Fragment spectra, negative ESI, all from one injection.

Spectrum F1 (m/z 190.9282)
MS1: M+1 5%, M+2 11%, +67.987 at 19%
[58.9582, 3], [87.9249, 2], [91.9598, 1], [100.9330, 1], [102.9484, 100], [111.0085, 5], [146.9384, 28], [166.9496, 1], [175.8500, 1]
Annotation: Likely inorganic or metal-containing ion. Elutes at 14.7 min. Energy setting: 30.

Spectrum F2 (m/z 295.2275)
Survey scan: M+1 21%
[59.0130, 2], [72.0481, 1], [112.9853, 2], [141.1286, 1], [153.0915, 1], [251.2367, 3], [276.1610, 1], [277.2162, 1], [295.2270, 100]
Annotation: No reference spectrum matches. Formula: undetermined. Low-mass fragments fit 141.1286 C9H17O-. Elutes at 14.6 min. Energy setting: 30.

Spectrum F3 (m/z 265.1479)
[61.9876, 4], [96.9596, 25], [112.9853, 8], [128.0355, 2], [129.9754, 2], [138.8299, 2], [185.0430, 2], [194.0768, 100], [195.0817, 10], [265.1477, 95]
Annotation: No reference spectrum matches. Formula: undetermined. The spectrum may be mixed. Elutes at 14.4 min. Energy setting: 30.

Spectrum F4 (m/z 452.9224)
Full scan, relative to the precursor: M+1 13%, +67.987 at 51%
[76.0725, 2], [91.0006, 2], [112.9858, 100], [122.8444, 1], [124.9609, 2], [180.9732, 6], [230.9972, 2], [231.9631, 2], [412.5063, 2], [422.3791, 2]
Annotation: Likely inorganic or metal-containing ion. Elutes at 14.9 min. Energy setting: 30.

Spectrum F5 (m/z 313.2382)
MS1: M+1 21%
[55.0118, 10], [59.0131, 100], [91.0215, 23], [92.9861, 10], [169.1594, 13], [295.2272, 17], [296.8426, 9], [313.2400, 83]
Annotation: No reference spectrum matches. Formula: undetermined. Low-mass fragments fit 169.1594 C11H21O-. Elutes at 14.7 min. Energy setting: 30.

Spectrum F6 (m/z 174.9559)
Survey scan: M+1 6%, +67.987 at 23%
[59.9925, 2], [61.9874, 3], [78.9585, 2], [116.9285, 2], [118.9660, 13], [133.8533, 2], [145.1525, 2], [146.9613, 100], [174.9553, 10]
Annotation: Likely inorganic or metal-containing ion. Elutes at 14.6 min. Energy setting: 30.

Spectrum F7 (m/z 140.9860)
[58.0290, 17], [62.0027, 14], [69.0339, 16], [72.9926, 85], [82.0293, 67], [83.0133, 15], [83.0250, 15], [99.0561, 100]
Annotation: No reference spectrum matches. Formula: undetermined. Elutes at 14.4 min. Energy setting: 30.

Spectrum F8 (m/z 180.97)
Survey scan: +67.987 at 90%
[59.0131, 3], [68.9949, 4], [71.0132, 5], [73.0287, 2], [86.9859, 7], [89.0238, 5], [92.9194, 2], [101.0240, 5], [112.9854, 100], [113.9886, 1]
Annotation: Likely inorganic or metal-containing ion. Elutes at 14.7 min. Energy setting: 30.

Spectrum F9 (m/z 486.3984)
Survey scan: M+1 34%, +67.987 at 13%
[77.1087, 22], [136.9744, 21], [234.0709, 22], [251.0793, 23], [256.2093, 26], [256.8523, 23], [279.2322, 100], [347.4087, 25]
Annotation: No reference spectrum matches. Formula: undetermined. Elutes at 14.4 min. Energy setting: 30.

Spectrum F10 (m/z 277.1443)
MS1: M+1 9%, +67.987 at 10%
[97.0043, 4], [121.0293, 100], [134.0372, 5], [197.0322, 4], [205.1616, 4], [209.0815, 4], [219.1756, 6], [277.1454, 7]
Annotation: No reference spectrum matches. Formula: undetermined. Elutes at 14.7 min. Energy setting: 30.

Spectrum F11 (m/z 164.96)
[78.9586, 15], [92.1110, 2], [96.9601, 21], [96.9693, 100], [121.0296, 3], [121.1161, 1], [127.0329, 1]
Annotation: Likely inorganic or metal-containing ion. Elutes at 14.6 min. Energy setting: 30.

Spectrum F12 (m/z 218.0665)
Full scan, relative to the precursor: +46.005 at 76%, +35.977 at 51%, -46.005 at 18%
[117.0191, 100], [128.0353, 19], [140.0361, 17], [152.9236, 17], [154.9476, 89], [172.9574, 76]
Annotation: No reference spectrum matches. Formula: undetermined. Low-mass fragments fit 128.0353 C5H6NO3-, 117.0191 C4H5O4-. Elutes at 14.7 min. Energy setting: 30.

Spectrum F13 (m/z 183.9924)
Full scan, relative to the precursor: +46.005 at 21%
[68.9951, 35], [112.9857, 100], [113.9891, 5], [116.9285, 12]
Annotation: Ion formula probably C3HF6O2-. What was isolated is the M+1 isotope of that ion. Elutes at 14.5 min. Energy setting: 30.

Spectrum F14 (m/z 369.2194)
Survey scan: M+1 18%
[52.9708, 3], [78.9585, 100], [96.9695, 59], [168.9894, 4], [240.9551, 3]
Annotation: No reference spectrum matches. Formula: undetermined. Elutes at 14.6 min. Energy setting: 30.

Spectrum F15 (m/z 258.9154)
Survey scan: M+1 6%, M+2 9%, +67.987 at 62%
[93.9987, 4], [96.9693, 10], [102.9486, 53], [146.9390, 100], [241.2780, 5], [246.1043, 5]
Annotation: Likely inorganic or metal-containing ion. Elutes at 14.5 min. Energy setting: 30.

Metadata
Organism or sample type: Zea mays
Instrument: Thermo Q Exactive Orbitrap
Sample metadata: material: Maize kernel; method: negative mode; time: 16 days after pollination; treatment: control temperature (normal day / normal night); chromatography: Reversed phase; ACE Excel 2 C18-PFP (100 x 2.1mm, 2um)
Data set: 2014 Biotron Experiment Metabolites
Accession: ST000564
